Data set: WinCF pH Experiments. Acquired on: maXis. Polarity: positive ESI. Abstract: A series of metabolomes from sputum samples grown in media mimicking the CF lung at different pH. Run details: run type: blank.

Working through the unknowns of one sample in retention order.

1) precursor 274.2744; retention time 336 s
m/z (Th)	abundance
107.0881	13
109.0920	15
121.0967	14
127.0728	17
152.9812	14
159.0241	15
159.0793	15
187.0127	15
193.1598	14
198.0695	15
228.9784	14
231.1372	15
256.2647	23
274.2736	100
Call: Tentative composition C16H36NO2+. Some main peaks are unassigned, so the spectrum may be mixed.

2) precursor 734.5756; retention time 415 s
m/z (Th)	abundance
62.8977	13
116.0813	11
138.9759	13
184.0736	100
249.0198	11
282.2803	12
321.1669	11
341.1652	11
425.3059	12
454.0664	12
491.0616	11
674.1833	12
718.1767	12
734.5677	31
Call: Low-mass fragments fit 116.0813 C4H10N3O+. No confident formula. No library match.

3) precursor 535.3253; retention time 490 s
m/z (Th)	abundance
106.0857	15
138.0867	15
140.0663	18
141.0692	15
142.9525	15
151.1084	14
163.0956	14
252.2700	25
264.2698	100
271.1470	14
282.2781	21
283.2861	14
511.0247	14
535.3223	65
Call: Low-mass fragments fit 141.0692 C11H9+, 106.0857 C4H12NO2+. No confident formula. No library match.

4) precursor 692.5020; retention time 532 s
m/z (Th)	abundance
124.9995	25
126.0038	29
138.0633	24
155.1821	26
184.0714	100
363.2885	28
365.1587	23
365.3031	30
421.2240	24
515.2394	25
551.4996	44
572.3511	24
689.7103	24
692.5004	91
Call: Tentative composition C40H71NO6P+.

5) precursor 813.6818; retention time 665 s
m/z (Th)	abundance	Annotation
141.0809	5
146.9793	6
147.0900	7
148.0829	15
149.0830	9
150.0610	5
150.1036	7
151.0833	14
152.0820	12	C9H12O2+•
153.0982	9
154.0939	7
184.0724	100
810.5957	11
811.5986	9
Call: Probably SM 42:2;O2, C47H93N2O6P, as [M+H]+.

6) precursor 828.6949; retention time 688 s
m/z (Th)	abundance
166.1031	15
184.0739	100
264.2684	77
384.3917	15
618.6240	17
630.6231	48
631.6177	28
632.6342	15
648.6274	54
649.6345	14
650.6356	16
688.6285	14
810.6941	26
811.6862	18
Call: Precursor loses C6H12O6 to 648.6274. No confident formula. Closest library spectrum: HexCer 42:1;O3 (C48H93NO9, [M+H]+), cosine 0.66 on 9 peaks; too weak to name it.

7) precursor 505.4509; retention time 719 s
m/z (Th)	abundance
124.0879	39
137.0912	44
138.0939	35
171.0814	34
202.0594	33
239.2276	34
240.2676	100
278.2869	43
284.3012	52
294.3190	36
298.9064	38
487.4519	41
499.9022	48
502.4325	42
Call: No confident formula. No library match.

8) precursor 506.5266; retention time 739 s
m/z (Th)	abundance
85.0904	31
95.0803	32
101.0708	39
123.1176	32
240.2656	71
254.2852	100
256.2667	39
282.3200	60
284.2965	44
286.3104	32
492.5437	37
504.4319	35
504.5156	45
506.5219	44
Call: Low-mass fragments fit 123.1176 C9H15+, 101.0708 C4H9N2O+. No confident formula. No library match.
